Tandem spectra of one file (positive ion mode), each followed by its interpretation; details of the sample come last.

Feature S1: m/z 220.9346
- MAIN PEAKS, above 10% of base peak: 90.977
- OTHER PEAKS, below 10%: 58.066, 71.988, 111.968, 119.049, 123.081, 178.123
Not annotated. RT 3.3 min.

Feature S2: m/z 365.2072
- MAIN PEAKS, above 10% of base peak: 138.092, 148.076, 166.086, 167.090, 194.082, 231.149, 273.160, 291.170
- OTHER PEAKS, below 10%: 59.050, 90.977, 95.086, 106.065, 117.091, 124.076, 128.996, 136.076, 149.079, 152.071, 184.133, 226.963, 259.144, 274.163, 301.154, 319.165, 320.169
Best ion formula, uncertain: C19H29N2O5+. (p = 0.75). RT 3.4 min.
Assigned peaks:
m/z 59.050 C3H7O+
m/z 136.076 C8H10NO+
m/z 138.092 C8H12NO+
m/z 148.076 C9H10NO+
m/z 166.086 C9H12NO2+
m/z 194.082 C10H12NO3+
m/z 231.149 C14H19N2O+
m/z 273.160 C16H21N2O2+ (C3H8O3 lost)
m/z 291.170 C16H23N2O3+ (C3H6O2 lost)
m/z 301.154 C17H21N2O3+ (C2H8O2 lost)
m/z 319.165 C17H23N2O4+ (C2H6O lost)

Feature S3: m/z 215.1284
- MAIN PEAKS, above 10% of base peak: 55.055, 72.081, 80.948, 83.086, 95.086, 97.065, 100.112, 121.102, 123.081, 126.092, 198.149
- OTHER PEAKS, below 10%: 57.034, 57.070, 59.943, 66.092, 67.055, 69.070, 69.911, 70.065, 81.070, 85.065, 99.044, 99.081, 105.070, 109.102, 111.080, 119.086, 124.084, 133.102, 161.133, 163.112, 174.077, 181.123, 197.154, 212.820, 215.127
Likely formula C11H18O4 ([M+H]+, ion C11H19O4+). (p = 0.77). RT 3.4 min.
Assigned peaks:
m/z 55.055 C4H7+
m/z 57.034 C3H5O+
m/z 57.070 C4H9+
m/z 67.055 C5H7+
m/z 69.070 C5H9+
m/z 81.070 C6H9+
m/z 83.086 C6H11+
m/z 85.065 C5H9O+
m/z 95.086 C7H11+
m/z 97.065 C6H9O+
m/z 99.044 C5H7O2+
m/z 99.081 C6H11O+
m/z 105.070 C8H9+
m/z 109.102 C8H13+
m/z 111.080 C7H11O+
m/z 119.086 C9H11+ (C2H8O4 lost)
m/z 121.102 C9H13+ (C2H6O4 lost)
m/z 123.081 C8H11O+ (C3H8O3 lost)
m/z 133.102 C10H13+ (CH6O4 lost)
m/z 215.127 C11H19O4+ (precursor)
Candidates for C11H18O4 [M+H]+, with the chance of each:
COC1OC2(C)CC3CCCCC31OO2: 0.12
none of these: 0.88

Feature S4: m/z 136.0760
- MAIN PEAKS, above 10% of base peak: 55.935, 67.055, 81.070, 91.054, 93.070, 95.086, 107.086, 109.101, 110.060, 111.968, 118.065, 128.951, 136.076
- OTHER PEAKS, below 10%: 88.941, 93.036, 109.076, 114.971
The ion is C8H10NO+. RT 3.3 min.

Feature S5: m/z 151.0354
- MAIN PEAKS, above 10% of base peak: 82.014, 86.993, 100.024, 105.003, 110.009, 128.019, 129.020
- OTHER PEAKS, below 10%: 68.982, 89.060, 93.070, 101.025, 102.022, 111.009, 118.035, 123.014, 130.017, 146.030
Likely magnesium adduct ion: MgC5H7N2O2+. (p = 0.79). RT 3.3 min.

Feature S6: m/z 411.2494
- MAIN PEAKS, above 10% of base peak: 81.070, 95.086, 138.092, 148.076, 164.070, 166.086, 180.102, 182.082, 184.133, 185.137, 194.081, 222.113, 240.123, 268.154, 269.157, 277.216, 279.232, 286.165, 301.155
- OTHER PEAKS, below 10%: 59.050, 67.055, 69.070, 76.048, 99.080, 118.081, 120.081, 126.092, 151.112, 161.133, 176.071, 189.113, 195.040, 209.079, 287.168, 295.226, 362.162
Best ion formula, uncertain: C21H35N2O6+. (p = 0.59). RT 3.5 min.
Assigned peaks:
m/z 59.050 C3H7O+
m/z 67.055 C5H7+
m/z 69.070 C5H9+
m/z 81.070 C6H9+
m/z 95.086 C7H11+
m/z 99.080 C6H11O+
m/z 120.081 C8H10N+
m/z 126.092 C7H12NO+
m/z 138.092 C8H12NO+
m/z 148.076 C9H10NO+
m/z 151.112 C10H15O+
m/z 161.133 C12H17+
m/z 164.070 C9H10NO2+
m/z 166.086 C9H12NO2+
m/z 176.071 C10H10NO2+
m/z 180.102 C10H14NO2+
m/z 182.082 C9H12NO3+
m/z 184.133 C10H18NO2+
m/z 189.113 C9H17O4+
m/z 194.081 C10H12NO3+
m/z 195.040 C8H7N2O4+
m/z 222.113 C12H16NO3+
m/z 240.123 C12H18NO4+
m/z 268.154 C14H22NO4+
m/z 277.216 C18H29O2+
m/z 279.232 C18H31O2+
m/z 286.165 C14H24NO5+
m/z 295.226 C18H31O3+

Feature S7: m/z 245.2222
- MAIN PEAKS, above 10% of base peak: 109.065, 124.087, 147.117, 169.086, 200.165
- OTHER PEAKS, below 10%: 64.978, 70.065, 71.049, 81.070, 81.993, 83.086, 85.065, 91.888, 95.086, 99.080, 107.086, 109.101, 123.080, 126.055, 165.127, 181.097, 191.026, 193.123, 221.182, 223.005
Losses from the precursor: C2H7N to 200.165. Fragments with one fitting formula: 99.080 C6H11O+, 83.086 C6H11+, 71.049 C4H7O+, 70.065 C4H8N+. RT 3.5 min.

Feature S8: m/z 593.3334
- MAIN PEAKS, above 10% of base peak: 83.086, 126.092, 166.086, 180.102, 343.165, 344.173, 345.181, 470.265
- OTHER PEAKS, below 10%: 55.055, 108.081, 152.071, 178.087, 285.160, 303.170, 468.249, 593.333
Likely formula C33H44N4O6 ([M+H]+, ion C33H45N4O6+). Likely class: Tetrapyrroles and derivatives. A better scan would help confirm this. (p = 0.82). RT 3.4 min.
Assigned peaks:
m/z 55.055 C4H7+
m/z 83.086 C6H11+
m/z 126.092 C7H12NO+
m/z 166.086 C9H12NO2+
m/z 178.087 C10H12NO2+
m/z 180.102 C10H14NO2+
m/z 285.160 C17H21N2O2+
m/z 303.170 C17H23N2O3+
m/z 343.165 C19H23N2O4+
m/z 344.173 C19H24N2O4+•
m/z 345.181 C19H25N2O4+
m/z 470.265 C26H36N3O5+
m/z 593.333 C33H45N4O6+ (precursor)
Candidates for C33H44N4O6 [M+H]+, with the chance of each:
CCC1=C(C)C(=O)NC1CC1=NC(=Cc2[nH]c(CC3NC(=O)C(CC)C3C)c(C)c2CCC(=O)O)C(CCC(=O)O)=C1C (in silico): 0.10
CCC=C(C)C(Cc1[nH]c(C=C2N=C(CC3NC(=O)C(C)=C3CC)C(C)=C2CCC(=O)O)c(CCC(=O)O)c1C)NC=O: 0.03
none of these: 0.87

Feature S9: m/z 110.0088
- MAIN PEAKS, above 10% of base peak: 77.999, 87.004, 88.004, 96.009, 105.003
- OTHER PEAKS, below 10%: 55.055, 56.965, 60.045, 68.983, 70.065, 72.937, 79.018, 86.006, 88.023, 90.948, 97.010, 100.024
Likely magnesium adduct ion: MgC3H4NO2+. (p = 0.94). RT 3.3 min.

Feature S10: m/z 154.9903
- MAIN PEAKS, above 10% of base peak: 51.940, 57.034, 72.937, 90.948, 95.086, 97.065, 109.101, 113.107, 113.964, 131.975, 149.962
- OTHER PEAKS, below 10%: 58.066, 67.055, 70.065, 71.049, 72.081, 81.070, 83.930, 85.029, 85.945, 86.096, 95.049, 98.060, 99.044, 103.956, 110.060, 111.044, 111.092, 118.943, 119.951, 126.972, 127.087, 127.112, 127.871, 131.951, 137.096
Likely iron adduct ion: FeC4H7N2O+. (p = 0.96). RT 3.4 min.

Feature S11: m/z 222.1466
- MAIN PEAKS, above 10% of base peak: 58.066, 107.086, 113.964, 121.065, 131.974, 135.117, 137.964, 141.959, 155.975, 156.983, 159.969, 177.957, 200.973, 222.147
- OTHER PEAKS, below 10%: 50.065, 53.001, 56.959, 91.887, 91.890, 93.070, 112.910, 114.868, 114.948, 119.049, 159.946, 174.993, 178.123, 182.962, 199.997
The ion is C11H21NNaO2+. Another ion of the same compound would help confirm this. Much of the strong signal is not assigned to this ion. RT 3.5 min.

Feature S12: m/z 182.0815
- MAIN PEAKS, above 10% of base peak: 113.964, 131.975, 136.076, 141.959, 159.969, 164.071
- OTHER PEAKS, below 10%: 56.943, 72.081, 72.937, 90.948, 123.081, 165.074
Best ion formula, uncertain: C9H12NO3+. Much of the strong signal is not assigned to this ion. RT 3.3 min.

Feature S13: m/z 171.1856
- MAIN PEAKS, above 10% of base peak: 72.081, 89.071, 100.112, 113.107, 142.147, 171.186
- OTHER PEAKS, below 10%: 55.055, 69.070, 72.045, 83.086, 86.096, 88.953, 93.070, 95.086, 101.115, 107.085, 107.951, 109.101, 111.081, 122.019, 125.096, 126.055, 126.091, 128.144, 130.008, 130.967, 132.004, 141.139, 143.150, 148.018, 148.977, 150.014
Likely formula C10H22N2 ([M+H]+, ion C10H23N2+). (p = 0.87). RT 3.4 min.
Assigned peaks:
m/z 72.081 C4H10N+ (C6H13N lost)
m/z 83.086 C6H11+ (C4H12N2 lost)
m/z 86.096 C5H12N+ (C5H11N lost)
m/z 100.112 C6H14N+ (C4H9N lost)
m/z 113.107 C6H13N2+ (C4H10 lost)
m/z 171.186 C10H23N2+ (precursor)
Candidates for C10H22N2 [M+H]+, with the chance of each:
N,N,N',N'-tetraethylethene-1,2-diamine, CCN(C=CN(CC)CC)CC: 0.15
none of these: 0.85

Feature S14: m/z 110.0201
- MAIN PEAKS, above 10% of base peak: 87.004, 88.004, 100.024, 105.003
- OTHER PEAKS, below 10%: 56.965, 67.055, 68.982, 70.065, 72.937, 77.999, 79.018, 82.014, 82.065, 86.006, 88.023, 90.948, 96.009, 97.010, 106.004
Likely magnesium adduct ion: MgC2H4N3O+. (p = 0.91). RT 3.4 min.

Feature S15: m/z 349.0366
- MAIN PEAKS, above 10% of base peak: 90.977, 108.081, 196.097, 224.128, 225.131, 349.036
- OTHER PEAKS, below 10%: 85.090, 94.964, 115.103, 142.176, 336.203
The ion is C12H14KN4O4S+. Another ion of the same compound would help confirm this. Much of the strong signal is not assigned to this ion. RT 3.4 min.

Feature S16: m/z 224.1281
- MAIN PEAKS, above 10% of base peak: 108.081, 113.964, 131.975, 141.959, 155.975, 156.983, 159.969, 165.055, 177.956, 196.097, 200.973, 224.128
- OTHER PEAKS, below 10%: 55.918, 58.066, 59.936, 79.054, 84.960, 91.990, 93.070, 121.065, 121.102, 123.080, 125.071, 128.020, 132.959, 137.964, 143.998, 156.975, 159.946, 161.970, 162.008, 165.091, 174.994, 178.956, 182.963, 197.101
Best ion formula, uncertain: C12H18NO3+. Much of the strong signal is not assigned to this ion. RT 3.3 min.

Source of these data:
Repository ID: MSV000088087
